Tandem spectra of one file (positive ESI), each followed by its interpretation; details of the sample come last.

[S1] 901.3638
281.0952 106
282.0958 57
367.1303 53
539.2030 84 = C24H36NaO12+
557.2011 56
901.3699 10000 = C40H62NaO21+ precursor
Call: [M+Na]+ of C40H62O21, probably CC(O)CC(=O)OC(C)CC(=O)OC(C)CC(=O)OC(C)CC(=O)OC(C)CC(=O)OC(C)CC(=O)OC(C)CC(=O)OC(C)CC(=O)OC(C)CC(=O)OC(C)CC(=O)O. This scan alone may not settle the call. Elutes at 2.2 min.
Candidates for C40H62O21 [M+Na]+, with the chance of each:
- CC(O)CC(=O)OC(C)CC(=O)OC(C)CC(=O)OC(C)CC(=O)OC(C)CC(=O)OC(C)CC(=O)OC(C)CC(=O)OC(C)CC(=O)OC(C)CC(=O)OC(C)CC(=O)O: 0.71
- none of these: 0.29

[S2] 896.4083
69.0331 421 = C4H5O+
155.0682 753 = C8H11O3+
173.0790 209 = C8H13O4+
259.1171 166 = C12H19O6+
345.1562 471
431.1901 317 = C20H31O10+
449.2028 177
517.2191 205
518.2488 127
535.2351 133 = C24H39O13+
603.2726 190
879.3937 242
880.3748 148 = C39H62NO21+ (CH4 lost)
896.4143 10000 = C40H66NO21+ precursor
Call: Best ion formula, uncertain: C40H66NO21+. Likely class: Carboxylic acids and derivatives. Another ion of the same compound would help confirm this. Elutes at 2.2 min.

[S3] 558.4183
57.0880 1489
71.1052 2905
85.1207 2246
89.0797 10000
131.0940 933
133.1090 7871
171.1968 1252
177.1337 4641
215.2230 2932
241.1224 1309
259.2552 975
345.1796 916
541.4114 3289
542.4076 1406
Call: The ion is C27H60NO10+. This scan alone may not settle the call. Elutes at 2.2 min.

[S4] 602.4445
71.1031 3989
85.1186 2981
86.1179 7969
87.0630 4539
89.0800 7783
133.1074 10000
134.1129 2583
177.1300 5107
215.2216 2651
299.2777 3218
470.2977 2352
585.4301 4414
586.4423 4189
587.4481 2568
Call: Best ion formula, uncertain: C29H64NO11+. This scan alone may not settle the call. Much of the strong signal is not assigned to this ion. Elutes at 2.2 min.

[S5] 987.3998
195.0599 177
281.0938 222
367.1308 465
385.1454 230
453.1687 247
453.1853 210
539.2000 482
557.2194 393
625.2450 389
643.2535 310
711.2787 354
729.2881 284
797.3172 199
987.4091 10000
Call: C44H68NaO23+; most likely C44H68O23 as [M+Na]+. No structure assigned. Elutes at 2.3 min.
Candidates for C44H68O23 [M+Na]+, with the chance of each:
- CC(O)CC(=O)OC(C)CC(=O)OC(C)CC(=O)OC(C)CC(=O)OC(C)CC(=O)OC(C)CC(=O)OC(C)CC(=O)OC(C)CC(=O)OC(C)CC(=O)OC(C)CC(=O)OC(C)CC(=O)O (in silico): 0.20
- none of these: 0.80

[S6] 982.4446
69.0329 512 = C4H5O+
155.0680 786
241.1088 142
327.1374 112 = C23H19O2+
345.1526 256 = C16H25O8+
363.1631 95 = C16H27O9+
431.1848 115 = C27H27O5+
499.2119 102
517.2208 280 = C31H33O7+
535.2393 122
603.2676 108 = C28H43O14+
965.4203 183 = C44H69O23+ (NH3 lost)
966.4097 118 = C43H68NO23+ (CH4 lost)
982.4524 10000 = C44H72NO23+ precursor
Call: C44H72NO23+; most likely C44H68O23 as [M+NH4]+. No structure assigned. This scan alone may not settle the call. Elutes at 2.3 min.
Candidates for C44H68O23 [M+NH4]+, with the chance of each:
- CC(O)CC(=O)OC(C)CC(=O)OC(C)CC(=O)OC(C)CC(=O)OC(C)CC(=O)OC(C)CC(=O)OC(C)CC(=O)OC(C)CC(=O)OC(C)CC(=O)OC(C)CC(=O)OC(C)CC(=O)O (in silico): 0.15
- none of these: 0.85

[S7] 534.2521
69.0334 10000 = C4H5O+
70.0335 684
89.0624 900
155.0691 9741 = C8H11O3+
156.0749 1042
173.0755 767
175.0889 668
198.0511 1395
241.1172 1799
242.1100 1630
255.1235 694 = C13H19O5+
259.1103 1362 = C19H15O+
260.1137 1157 = C11H18NO6+
345.1545 1884 = C16H25O8+ (C8H15NO4 lost)
Call: C24H40NO12+; most likely C24H36O12 as [M+NH4]+. No structure assigned. This scan alone may not settle the call. Elutes at 2.3 min.
Candidates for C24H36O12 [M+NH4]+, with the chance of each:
- CC1CC(=O)OC(C)CC(=O)OC(C)CC(=O)OC(C)CC(=O)OC(C)CC(=O)OC(C)CC(=O)O1: 0.43
- none of these: 0.57

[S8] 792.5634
57.0659 86
85.1010 77 = C6H13+
87.0441 153 = C4H7O2+
89.0576 303
117.0887 155
133.0865 192 = C6H13O3+
141.1633 100 = C10H21+
177.1128 207 = C8H17O4+
221.1385 159 = C10H21O5+
229.2165 182 = C14H29O2+
273.2390 131 = C16H33O3+
339.2904 131 = C21H39O3+
775.5295 179
792.5684 10000 = C38H82NO15+ precursor
Call: C38H82NO15+; most likely C38H78O15 as [M+NH4]+. No structure assigned. Elutes at 2.3 min.
Candidates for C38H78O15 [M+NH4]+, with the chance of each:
- CCCCCCCCCCOCCOCCOCCOCCOCCOCCOCCOCCOCCOCCOCCOCCOCCOCCO: 0.49
- none of these: 0.51

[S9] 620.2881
69.0328 1346 = C4H5O+
155.0701 1665 = C8H11O3+
156.0713 196
241.1062 545 = C12H17O5+
259.1132 268 = C19H15O+
327.1442 311 = C16H23O7+
345.1519 527 = C16H25O8+
346.1574 154
413.1777 108 = C20H29O9+
431.1905 202 = C20H31O10+ (C8H15NO4 lost)
517.2217 168 = C24H37O12+ (C4H9NO2 lost)
603.2667 1311 = C28H43O14+ (NH3 lost)
604.2681 380
620.2937 10000 = C28H46NO14+ precursor
Call: Tentatively CC1CC(=O)OC(C)CC(=O)OC(C)CC(=O)OC(C)CC(=O)OC(C)CC(=O)OC(C)CC(=O)OC(C)CC(=O)O1 (C28H42O14, [M+NH4]+). Elutes at 2.3 min.
Candidates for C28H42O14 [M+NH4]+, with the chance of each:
- CC1CC(=O)OC(C)CC(=O)OC(C)CC(=O)OC(C)CC(=O)OC(C)CC(=O)OC(C)CC(=O)OC(C)CC(=O)O1: 0.61
- none of these: 0.39

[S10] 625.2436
195.0611 5137 = C8H12NaO4+
196.0645 265
281.1000 10000
282.1030 1860
283.1041 258
367.1378 8125
368.1391 1812
453.1747 3875
454.1739 933
455.1744 204
539.2125 998
540.2097 550
541.2087 411
625.2504 3367 = C28H42NaO14+ precursor
Call: Tentatively CC1CC(=O)OC(C)CC(=O)OC(C)CC(=O)OC(C)CC(=O)OC(C)CC(=O)OC(C)CC(=O)OC(C)CC(=O)O1 (C28H42O14, [M+Na]+). Elutes at 2.3 min.
Candidates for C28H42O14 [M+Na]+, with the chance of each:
- CC1CC(=O)OC(C)CC(=O)OC(C)CC(=O)OC(C)CC(=O)OC(C)CC(=O)OC(C)CC(=O)OC(C)CC(=O)O1: 0.59
- CCC1OC(=O)C(CC)OC(=O)C(CC)OC(=O)C(CC)OC(=O)C(CC)OC(=O)C(CC)OC(=O)C(CC)OC1=O: 0.06
- none of these: 0.35

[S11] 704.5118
69.0687 1453 = C5H9+
89.0592 9829 = C4H9O2+
133.0837 6987
177.1102 4688 = C8H17O4+
178.1096 1462
179.1243 1975
185.1866 3252
229.2177 1445 = C14H29O2+
273.2472 2085
283.1674 1545 = C19H23O2+
687.4841 5278 = C34H71O13+ (NH3 lost)
688.4877 1389
689.4884 1429
704.5194 10000 = C34H74NO13+ precursor
Call: C34H74NO13+; most likely C34H70O13 as [M+NH4]+. No structure assigned. Likely class: Organooxygen compounds. Elutes at 2.3 min.
Candidates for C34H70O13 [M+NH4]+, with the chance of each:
- CCCCCCCCCCOCCOCCOCCOCCOCCOCCOCCOCCOCCOCCOCCOCCO: 0.49
- none of these: 0.51

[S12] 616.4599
85.1010 2512 = C6H13+
89.0588 7451 = C4H9O2+
133.0865 8589 = C6H13O3+
155.0706 10000 = C8H11O3+
177.1103 4731 = C8H17O4+
178.1142 2429
229.2131 3391 = C14H29O2+
241.1070 3318 = C12H17O5+
265.1612 2151 = C12H25O6+
273.2377 3667
345.1497 2866
599.4405 2859 = C30H63O11+ (NH3 lost)
600.4341 3623 = C29H62NO11+ (CH4 lost)
616.4572 5493 = C30H66NO11+ precursor
Call: Best ion formula, uncertain: C30H66NO11+. This scan alone may not settle the call. Elutes at 2.3 min.

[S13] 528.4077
71.0822 229
85.0995 475 = C6H13+
89.0593 1017 = C4H9O2+
133.0847 583 = C6H13O3+
134.0898 200
229.2165 311 = C14H29O2+
309.1871 195
371.2229 794 = C16H35O9+ (C10H23N lost)
451.3353 182
492.3600 175
511.3817 2681 = C26H55O9+ (NH3 lost)
512.3211 196
512.3756 1384 = C25H54NO9+ (CH4 lost)
528.4108 10000 = C26H58NO9+ precursor
Call: Best ion formula, uncertain: C26H58NO9+. Elutes at 2.4 min.

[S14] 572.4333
71.0858 3064 = C5H11+
85.1036 2496
89.0592 4065 = C4H9O2+
132.0700 1121
133.0850 10000 = C6H13O3+
177.1102 1744 = C8H17O4+
178.1185 1244
185.1873 964
229.2238 1014
273.2403 1187 = C16H33O3+
309.1840 966
555.4052 3254 = C28H59O10+ (NH3 lost)
556.4044 1120 = C27H58NO10+ (CH4 lost)
572.4266 994
Call: [M+NH4]+ of C28H58O10; a weak lead is CCCCCCCCCCOCCOCCOCCOCCOCCOCCOCCOCCOCCO or something close to it. Elutes at 2.4 min.
Candidates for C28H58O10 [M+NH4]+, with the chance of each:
- CCCCCCCCCCOCCOCCOCCOCCOCCOCCOCCOCCOCCO: 0.50
- none of these: 0.50

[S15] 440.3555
57.0697 332
71.0857 444 = C5H11+
89.0611 1212
133.0883 895
177.1157 600
195.1159 281
229.2172 649 = C14H29O2+
231.2172 299
273.2493 271
283.1761 1006 = C12H27O7+ (C10H23N lost)
379.2935 269
423.3325 10000 = C22H47O7+ (NH3 lost)
424.3327 2869
440.3557 4053 = C22H50NO7+ precursor
Call: [M+NH4]+ of C22H46O7; a weak lead is CCCCCCCCCCOCCOCCOCCOCCOCCOCCO or something close to it. Elutes at 2.4 min.
Candidates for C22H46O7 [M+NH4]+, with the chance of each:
- CCCCCCCCCCOCCOCCOCCOCCOCCOCCO: 0.59
- CC(C)CCCCCCCOCCOCCOCCOCCOCCOCCO: 0.05
- CCCCCC(CCC)COCCOCCOCCOCCOCCOCCO: 0.03
- none of these: 0.33

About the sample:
Organism: Antarctic bacteria
Instrument: Agilent QTOF
Medium: R2YE
Treatment: sodium nitroprusside (SNP)
Dataset: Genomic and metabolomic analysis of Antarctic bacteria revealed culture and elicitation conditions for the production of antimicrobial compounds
